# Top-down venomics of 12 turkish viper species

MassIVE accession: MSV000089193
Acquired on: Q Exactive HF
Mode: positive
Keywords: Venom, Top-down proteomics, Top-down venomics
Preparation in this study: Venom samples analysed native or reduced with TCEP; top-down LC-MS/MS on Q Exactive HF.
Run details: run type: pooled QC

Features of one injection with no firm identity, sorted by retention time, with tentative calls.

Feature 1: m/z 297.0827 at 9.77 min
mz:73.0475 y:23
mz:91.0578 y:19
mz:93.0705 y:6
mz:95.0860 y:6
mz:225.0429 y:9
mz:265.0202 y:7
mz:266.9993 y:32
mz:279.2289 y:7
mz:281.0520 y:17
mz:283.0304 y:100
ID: Fragments with one fitting formula: 95.0860 C7H11+, 93.0705 C7H9+.

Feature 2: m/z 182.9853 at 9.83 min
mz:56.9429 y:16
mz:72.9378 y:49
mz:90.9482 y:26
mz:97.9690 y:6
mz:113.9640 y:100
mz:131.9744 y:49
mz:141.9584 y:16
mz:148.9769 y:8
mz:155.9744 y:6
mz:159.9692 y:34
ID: Reads as inorganic or metal-containing ion. Estimated probability 0.80.

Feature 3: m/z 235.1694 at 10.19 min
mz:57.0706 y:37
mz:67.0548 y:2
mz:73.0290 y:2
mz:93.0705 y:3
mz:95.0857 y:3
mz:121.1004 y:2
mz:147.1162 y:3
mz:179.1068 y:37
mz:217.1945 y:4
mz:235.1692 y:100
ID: [M+H]+ of C15H22O2; best candidate, uncertain: 3,5-Ditert-butyl-4-hydroxybenzaldehyde, CC(C)(C)c1cc(C=O)cc(C(C)(C)C)c1O. Estimated probability 0.57.
Ranked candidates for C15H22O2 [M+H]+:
  3,5-Ditert-butyl-4-hydroxybenzaldehyde, CC(C)(C)c1cc(C=O)cc(C(C)(C)C)c1O: 57%
  3,5-Di-tert-butylsalicylaldehyde, CC(C)(C)c1cc(C=O)c(O)c(C(C)(C)C)c1: 6%
  not listed: 37%
Peak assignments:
  57.0706 C4H9+
  67.0548 C5H7+
  73.0290 C3H5O2+
  93.0705 C7H9+
  95.0857 C7H11+
  147.1162 C11H15+ loss of C4H8O2
  179.1068 C11H15O2+ loss of C4H8
  235.1692 C15H23O2+ precursor

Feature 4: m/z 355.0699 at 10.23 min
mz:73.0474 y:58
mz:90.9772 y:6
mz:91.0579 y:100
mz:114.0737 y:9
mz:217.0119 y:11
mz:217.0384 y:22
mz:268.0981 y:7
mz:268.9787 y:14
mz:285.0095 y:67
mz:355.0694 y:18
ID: Reads as siloxane background ion. Estimated probability 0.95.

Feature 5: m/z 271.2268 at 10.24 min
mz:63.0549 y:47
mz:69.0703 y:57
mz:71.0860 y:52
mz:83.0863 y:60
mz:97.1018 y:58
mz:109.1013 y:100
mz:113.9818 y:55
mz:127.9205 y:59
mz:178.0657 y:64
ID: Tentative composition C16H31O3+. Estimated probability 0.86.
Peak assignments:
  69.0703 C5H9+
  71.0860 C5H11+
  83.0863 C6H11+
  97.1018 C7H13+
  109.1013 C8H13+

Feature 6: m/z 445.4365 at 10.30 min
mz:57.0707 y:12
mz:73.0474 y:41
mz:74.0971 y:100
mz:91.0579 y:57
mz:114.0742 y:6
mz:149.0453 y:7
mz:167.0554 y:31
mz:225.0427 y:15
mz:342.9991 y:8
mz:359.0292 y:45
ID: Fragments with one fitting formula: 74.0971 C4H12N+, 57.0707 C4H9+.

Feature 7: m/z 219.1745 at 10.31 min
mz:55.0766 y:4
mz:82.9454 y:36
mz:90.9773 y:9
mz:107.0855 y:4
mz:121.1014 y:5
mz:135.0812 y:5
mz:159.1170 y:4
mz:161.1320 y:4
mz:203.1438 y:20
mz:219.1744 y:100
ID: The ion is C15H23O+. A better scan would help confirm this.

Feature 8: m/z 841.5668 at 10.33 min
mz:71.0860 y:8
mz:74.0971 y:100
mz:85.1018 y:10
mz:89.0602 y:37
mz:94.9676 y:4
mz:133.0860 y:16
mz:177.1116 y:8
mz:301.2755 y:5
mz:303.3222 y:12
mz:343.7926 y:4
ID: Fragments with one fitting formula: 89.0602 C4H9O2+, 85.1018 C6H13+, 74.0971 C4H12N+, 71.0860 C5H11+. Commonly read as 89.0602 (polyethylene glycol unit), though other structures fit.

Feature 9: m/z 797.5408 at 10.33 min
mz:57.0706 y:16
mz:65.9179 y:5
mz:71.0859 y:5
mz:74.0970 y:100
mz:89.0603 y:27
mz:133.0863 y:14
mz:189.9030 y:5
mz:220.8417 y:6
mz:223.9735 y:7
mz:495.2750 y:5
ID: Fragments with one fitting formula: 133.0863 C6H13O3+, 89.0603 C4H9O2+, 74.0970 C4H12N+, 71.0859 C5H11+, 57.0706 C4H9+. Commonly read as 89.0603 (polyethylene glycol unit), though other structures fit.

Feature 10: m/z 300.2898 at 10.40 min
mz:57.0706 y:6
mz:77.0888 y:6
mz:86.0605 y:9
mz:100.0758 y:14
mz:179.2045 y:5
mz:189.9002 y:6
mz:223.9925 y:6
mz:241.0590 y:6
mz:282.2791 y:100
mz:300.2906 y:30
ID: Tentatively the lipid SPB 18:1;O2 (C18H37NO2, [M+H]+). Estimated probability 0.57.
Peak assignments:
  57.0706 C4H9+
  86.0605 C4H8NO+
  100.0758 C5H10NO+
  282.2791 C18H36NO+ loss of H2O
  300.2906 C18H38NO2+ precursor

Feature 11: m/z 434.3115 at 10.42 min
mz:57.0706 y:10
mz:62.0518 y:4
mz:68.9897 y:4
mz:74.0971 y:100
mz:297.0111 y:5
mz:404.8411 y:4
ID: Tentative composition C22H44NO7+. Estimated probability 0.74.
Peak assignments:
  57.0706 C4H9+
  74.0971 C4H12N+

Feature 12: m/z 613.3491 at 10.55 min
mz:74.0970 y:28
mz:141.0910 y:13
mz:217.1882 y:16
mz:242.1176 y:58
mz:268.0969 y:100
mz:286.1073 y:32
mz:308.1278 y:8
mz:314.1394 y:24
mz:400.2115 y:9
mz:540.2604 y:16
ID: Fragments with one fitting formula: 74.0970 C4H12N+. Ranked ion formulas (unconfirmed): C34H49N2O8+ (score 0.20, explains 81%).

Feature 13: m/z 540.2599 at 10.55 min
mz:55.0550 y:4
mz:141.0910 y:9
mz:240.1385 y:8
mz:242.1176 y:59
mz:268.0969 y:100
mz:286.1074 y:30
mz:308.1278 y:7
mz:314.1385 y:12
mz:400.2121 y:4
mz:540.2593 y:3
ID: Ranked ion formulas (unconfirmed): C30H38NO8+ (score 0.74, explains 95%). If C30H38NO8+: fragments: 314.1385 C18H20NO4+, 308.1278 C19H18NO3+, 286.1074 C16H16NO4+, 268.0969 C16H14NO3+, 242.1176 C15H16NO2+, 240.1385 C16H18NO+, 141.0910 C8H13O2+.

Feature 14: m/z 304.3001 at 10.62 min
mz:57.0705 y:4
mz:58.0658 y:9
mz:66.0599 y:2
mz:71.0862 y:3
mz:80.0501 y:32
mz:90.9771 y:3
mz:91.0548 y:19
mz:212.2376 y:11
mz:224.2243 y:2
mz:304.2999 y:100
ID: Tentatively Benzododecinium, CCCCCCCCCCCC[N+](C)(C)Cc1ccccc1 or a related isomer (C21H38N, [M]+). Estimated probability 0.70.
Ranked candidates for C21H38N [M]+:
  Benzododecinium, CCCCCCCCCCCC[N+](C)(C)Cc1ccccc1: 70%
  Cetylpyridinium, CCCCCCCCCCCCCCCC[n+]1ccccc1: 6%
  not listed: 24%
Peak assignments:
  57.0705 C4H9+
  58.0658 C3H8N+
  71.0862 C5H11+
  80.0501 C5H6N+
  91.0548 C7H7+
  212.2376 C14H30N+ loss of C7H8
  304.2999 C21H38N+ precursor

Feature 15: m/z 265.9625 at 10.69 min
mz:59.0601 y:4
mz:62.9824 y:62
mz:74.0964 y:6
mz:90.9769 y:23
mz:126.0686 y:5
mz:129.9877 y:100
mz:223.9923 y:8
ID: Reads as inorganic or metal-containing ion. Estimated probability 0.80.

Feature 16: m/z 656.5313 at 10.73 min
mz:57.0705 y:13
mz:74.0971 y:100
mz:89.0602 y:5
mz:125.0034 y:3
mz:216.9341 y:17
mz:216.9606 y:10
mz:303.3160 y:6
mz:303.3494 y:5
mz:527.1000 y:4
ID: Fragments with one fitting formula: 74.0971 C4H12N+, 57.0705 C4H9+.

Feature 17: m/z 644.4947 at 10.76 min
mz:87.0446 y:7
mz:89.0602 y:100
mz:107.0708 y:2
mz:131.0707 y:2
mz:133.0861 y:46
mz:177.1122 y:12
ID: C32H70NO11+; most likely C32H66O11 as [M+NH4]+. No structure assigned. Likely class: Organooxygen compounds. Estimated probability 0.88.
Ranked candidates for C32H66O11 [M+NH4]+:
  CCCCCCCCCCCCOCCOCCOCCOCCOCCOCCOCCOCCOCCOCCO: 37%
  CC(C)CC(C)CC(CC(C)C)OCCOCCOCCOCCOCCOCCOCCOCCOCCOCCO: 6%
  CCCCCCCCCCC(C)OCCOCCOCCOCCOCCOCCOCCOCCOCCOCCO (in silico): 4%
  not listed: 53%
Peak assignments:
  87.0446 C4H7O2+
  89.0602 C4H9O2+
  133.0861 C6H13O3+
  177.1122 C8H17O4+

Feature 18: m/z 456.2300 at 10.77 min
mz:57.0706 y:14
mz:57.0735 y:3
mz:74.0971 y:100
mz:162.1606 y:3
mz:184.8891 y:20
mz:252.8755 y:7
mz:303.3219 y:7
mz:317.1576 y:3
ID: Fragments with one fitting formula: 74.0971 C4H12N+, 57.0706 C4H9+. Ranked ion formulas (unconfirmed): C25H31FN3O4+ (score 0.18, explains 60%).

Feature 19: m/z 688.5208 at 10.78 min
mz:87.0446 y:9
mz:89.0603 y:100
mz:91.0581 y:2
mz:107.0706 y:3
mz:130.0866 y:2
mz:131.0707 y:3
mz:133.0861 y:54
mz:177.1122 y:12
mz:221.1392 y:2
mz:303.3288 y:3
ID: C34H74NO12+; most likely C34H70O12 as [M+NH4]+. No structure assigned. Estimated probability 0.87.
Ranked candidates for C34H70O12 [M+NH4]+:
  CCCCCCCCCCCCOCCOCCOCCOCCOCCOCCOCCOCCOCCOCCOCCO: 36%
  CCCCCCCCCCC(C)OCCOCCOCCOCCOCCOCCOCCOCCOCCOCCOCCO (in silico): 4%
  not listed: 60%
Peak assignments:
  87.0446 C4H7O2+
  89.0603 C4H9O2+
  133.0861 C6H13O3+
  177.1122 C8H17O4+

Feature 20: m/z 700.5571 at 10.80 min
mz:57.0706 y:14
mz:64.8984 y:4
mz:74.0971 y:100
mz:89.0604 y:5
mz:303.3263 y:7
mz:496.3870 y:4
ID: Fragments with one fitting formula: 74.0971 C4H12N+, 57.0706 C4H9+.

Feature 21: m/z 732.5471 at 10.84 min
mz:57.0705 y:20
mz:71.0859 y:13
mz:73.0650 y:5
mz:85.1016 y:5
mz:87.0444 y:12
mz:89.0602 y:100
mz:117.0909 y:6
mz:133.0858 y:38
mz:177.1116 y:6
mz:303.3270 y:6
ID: Tentatively CCCCCCCCCCCCOCCOCCOCCOCCOCCOCCOCCOCCOCCOCCOCCOCCO or a related isomer (C36H74O13, [M+NH4]+). Estimated probability 0.55.
Ranked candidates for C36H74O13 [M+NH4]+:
  CCCCCCCCCCCCOCCOCCOCCOCCOCCOCCOCCOCCOCCOCCOCCOCCO: 55%
  not listed: 45%
Peak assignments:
  57.0705 C4H9+
  71.0859 C5H11+
  73.0650 C4H9O+
  85.1016 C6H13+
  87.0444 C4H7O2+
  89.0602 C4H9O2+
  117.0909 C6H13O2+
  133.0858 C6H13O3+

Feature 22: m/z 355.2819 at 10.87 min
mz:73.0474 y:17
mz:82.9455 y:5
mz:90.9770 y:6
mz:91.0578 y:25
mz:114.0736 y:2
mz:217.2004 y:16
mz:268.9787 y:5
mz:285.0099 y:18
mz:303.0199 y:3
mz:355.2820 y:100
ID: Reads as siloxane background ion. Estimated probability 0.95.

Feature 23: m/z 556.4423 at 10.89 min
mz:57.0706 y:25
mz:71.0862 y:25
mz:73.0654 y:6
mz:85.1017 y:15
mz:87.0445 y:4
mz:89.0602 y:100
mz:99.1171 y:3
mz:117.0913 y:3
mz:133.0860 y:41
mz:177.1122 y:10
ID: Likely Octaethylene glycol monododecyl ether, CCCCCCCCCCCCOCCOCCOCCOCCOCCOCCOCCOCCO or a close isomer (C28H58O9, [M+NH4]+). Estimated probability 0.74.
Ranked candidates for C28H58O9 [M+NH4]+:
  Octaethylene glycol monododecyl ether, CCCCCCCCCCCCOCCOCCOCCOCCOCCOCCOCCOCCO: 74%
  not listed: 26%
Peak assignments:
  57.0706 C4H9+
  71.0862 C5H11+
  73.0654 C4H9O+
  85.1017 C6H13+
  87.0445 C4H7O2+
  89.0602 C4H9O2+
  133.0860 C6H13O3+
  177.1122 C8H17O4+

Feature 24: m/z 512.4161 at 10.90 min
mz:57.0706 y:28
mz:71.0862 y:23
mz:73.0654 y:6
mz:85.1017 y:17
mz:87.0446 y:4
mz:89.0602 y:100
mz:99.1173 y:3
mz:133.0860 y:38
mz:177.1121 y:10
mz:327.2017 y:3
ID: Tentatively Dodecylheptaglycol, CCCCCCCCCCCCOCCOCCOCCOCCOCCOCCOCCO or a related isomer (C26H54O8, [M+NH4]+). Likely class: Organooxygen compounds. Estimated probability 0.54.
Ranked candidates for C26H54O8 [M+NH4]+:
  Dodecylheptaglycol, CCCCCCCCCCCCOCCOCCOCCOCCOCCOCCOCCO: 54%
  not listed: 46%
Peak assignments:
  57.0706 C4H9+
  71.0862 C5H11+
  73.0654 C4H9O+
  85.1017 C6H13+
  89.0602 C4H9O2+
  133.0860 C6H13O3+
  177.1121 C8H17O4+

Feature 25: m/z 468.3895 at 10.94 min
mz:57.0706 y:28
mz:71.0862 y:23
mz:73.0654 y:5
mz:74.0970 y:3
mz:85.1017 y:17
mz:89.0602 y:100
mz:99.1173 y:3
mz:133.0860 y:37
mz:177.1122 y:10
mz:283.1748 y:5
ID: Tentatively Hexaethylene glycol monododecyl ether, CCCCCCCCCCCCOCCOCCOCCOCCOCCOCCO or a related isomer (C24H50O7, [M+NH4]+). Estimated probability 0.57.
Ranked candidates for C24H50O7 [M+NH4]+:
  Hexaethylene glycol monododecyl ether, CCCCCCCCCCCCOCCOCCOCCOCCOCCOCCO: 57%
  not listed: 43%
Peak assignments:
  57.0706 C4H9+
  71.0862 C5H11+
  73.0654 C4H9O+
  85.1017 C6H13+
  283.1748 C12H27O7+

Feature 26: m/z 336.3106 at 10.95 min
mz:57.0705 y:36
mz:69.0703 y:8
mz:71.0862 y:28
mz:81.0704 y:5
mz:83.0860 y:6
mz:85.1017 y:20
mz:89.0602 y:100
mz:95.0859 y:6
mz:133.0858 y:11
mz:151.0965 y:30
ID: Likely Triethylene Glycol Monododecyl Ether, CCCCCCCCCCCCOCCOCCOCCO or a close isomer (C18H38O4, [M+NH4]+). Estimated probability 0.78.
Ranked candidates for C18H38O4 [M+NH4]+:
  Triethylene Glycol Monododecyl Ether, CCCCCCCCCCCCOCCOCCOCCO: 78%
  2-[2-[2-(10-methylundecoxy)ethoxy]ethoxy]ethanol, CC(C)CCCCCCCCCOCCOCCOCCO: 3%
  not listed: 19%
Peak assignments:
  57.0705 C4H9+
  69.0703 C5H9+
  71.0862 C5H11+
  81.0704 C6H9+
  83.0860 C6H11+
  85.1017 C6H13+
  95.0859 C7H11+
  151.0965 C6H15O4+

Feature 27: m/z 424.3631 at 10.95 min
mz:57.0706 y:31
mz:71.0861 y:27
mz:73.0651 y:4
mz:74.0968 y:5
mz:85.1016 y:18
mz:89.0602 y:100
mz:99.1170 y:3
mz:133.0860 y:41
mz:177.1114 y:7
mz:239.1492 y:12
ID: Tentatively Laureth-5, CCCCCCCCCCCCOCCOCCOCCOCCOCCO or a related isomer (C22H46O6, [M+NH4]+). Estimated probability 0.69.
Ranked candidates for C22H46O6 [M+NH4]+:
  Laureth-5, CCCCCCCCCCCCOCCOCCOCCOCCOCCO: 69%
  CCCCCC(C)CCCCCOCCOCCOCCOCCOCCO: 7%
  CCCCCCCCC(C)CCOCCOCCOCCOCCOCCO: 6%
  CCCCCCC(C)CCCCOCCOCCOCCOCCOCCO: 3%
  not listed: 15%
Peak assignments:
  57.0706 C4H9+
  71.0861 C5H11+
  85.1016 C6H13+
  239.1492 C10H23O6+

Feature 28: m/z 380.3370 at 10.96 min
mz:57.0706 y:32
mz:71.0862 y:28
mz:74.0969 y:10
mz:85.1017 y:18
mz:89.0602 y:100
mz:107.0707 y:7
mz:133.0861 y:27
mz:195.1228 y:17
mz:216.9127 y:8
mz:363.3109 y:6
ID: Likely 3,6,9,12-Tetraoxatetracosan-1-ol, CCCCCCCCCCCCOCCOCCOCCOCCO or a close isomer (C20H42O5, [M+NH4]+). Likely class: Organooxygen compounds. Estimated probability 0.80.
Ranked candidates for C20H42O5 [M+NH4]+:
  3,6,9,12-Tetraoxatetracosan-1-ol, CCCCCCCCCCCCOCCOCCOCCOCCO: 80%
  2-[2-[2-[2-(5-methylundecoxy)ethoxy]ethoxy]ethoxy]ethanol, CCCCCCC(C)CCCCOCCOCCOCCOCCO: 5%
  not listed: 15%
Peak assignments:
  57.0706 C4H9+
  71.0862 C5H11+
  85.1017 C6H13+
  107.0707 C4H11O3+
  195.1228 C8H19O5+
  363.3109 C20H43O5+ loss of NH3

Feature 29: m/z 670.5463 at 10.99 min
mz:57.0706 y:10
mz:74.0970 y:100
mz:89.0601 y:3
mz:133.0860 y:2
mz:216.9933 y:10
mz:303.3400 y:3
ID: Fragments with one fitting formula: 74.0970 C4H12N+, 57.0706 C4H9+.

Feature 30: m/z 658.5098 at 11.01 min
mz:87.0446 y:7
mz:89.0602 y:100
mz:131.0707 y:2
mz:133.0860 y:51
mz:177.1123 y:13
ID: C33H72NO11+; most likely C33H68O11 as [M+NH4]+. No structure assigned. Estimated probability 0.78.
Ranked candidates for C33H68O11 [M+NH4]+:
  C13-Alcohol-10-ethoxylate, CCCCCCCCCCCCCOCCOCCOCCOCCOCCOCCOCCOCCOCCOCCO: 18%
  CCCCCCCCCCCC(C)OCCOCCOCCOCCOCCOCCOCCOCCOCCOCCO: 18%
  CC(C)CCCCCCCCCCOCCOCCOCCOCCOCCOCCOCCOCCOCCOCCO: 5%
  not listed: 59%
Peak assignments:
  87.0446 C4H7O2+
  89.0602 C4H9O2+
  133.0860 C6H13O3+
  177.1123 C8H17O4+

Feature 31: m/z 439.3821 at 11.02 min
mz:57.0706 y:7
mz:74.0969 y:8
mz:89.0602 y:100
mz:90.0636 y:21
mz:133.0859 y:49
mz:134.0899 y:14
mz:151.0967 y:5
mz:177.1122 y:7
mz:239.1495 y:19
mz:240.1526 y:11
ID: Fragments with one fitting formula: 89.0602 C4H9O2+, 74.0969 C4H12N+, 57.0706 C4H9+. Commonly read as 89.0602 (polyethylene glycol unit), though other structures fit.

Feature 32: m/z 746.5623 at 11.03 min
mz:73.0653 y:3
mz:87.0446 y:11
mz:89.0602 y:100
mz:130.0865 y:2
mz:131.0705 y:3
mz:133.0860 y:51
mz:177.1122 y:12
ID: C37H80NO13+; most likely C37H76O13 as [M+NH4]+. No structure assigned. Likely class: Organooxygen compounds. Estimated probability 0.89.
Ranked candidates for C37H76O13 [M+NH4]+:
  CCCCCCCCCCCCCOCCOCCOCCOCCOCCOCCOCCOCCOCCOCCOCCOCCO: 46%
  CC(C)CCCCCCCCCCOCCOCCOCCOCCOCCOCCOCCOCCOCCOCCOCCOCCO: 4%
  not listed: 50%
Peak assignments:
  87.0446 C4H7O2+
  89.0602 C4H9O2+
  133.0860 C6H13O3+
  177.1122 C8H17O4+

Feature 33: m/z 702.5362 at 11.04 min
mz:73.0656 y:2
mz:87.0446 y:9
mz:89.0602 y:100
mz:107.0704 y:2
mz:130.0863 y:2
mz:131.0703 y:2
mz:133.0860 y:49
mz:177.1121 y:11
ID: Tentative composition C35H76NO12+. Estimated probability 0.58.
Ranked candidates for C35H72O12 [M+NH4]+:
  CCCCCCCCCCCCCOCCOCCOCCOCCOCCOCCOCCOCCOCCOCCOCCO: 41%
  not listed: 59%
Peak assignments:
  87.0446 C4H7O2+
  89.0602 C4H9O2+
  133.0860 C6H13O3+
  177.1121 C8H17O4+

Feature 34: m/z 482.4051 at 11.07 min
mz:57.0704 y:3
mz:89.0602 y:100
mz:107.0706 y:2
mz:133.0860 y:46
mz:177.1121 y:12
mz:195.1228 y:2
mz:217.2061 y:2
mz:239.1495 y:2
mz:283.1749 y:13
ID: C25H56NO7+; most likely C25H52O7 as [M+NH4]+. No structure assigned. Estimated probability 0.88.
Ranked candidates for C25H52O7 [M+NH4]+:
  CCCCCCCCCCCCCOCCOCCOCCOCCOCCOCCO: 27%
  CCCCCCCCCCCC(C)OCCOCCOCCOCCOCCOCCO (in silico): 8%
  not listed: 65%
Peak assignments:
  283.1749 C12H27O7+
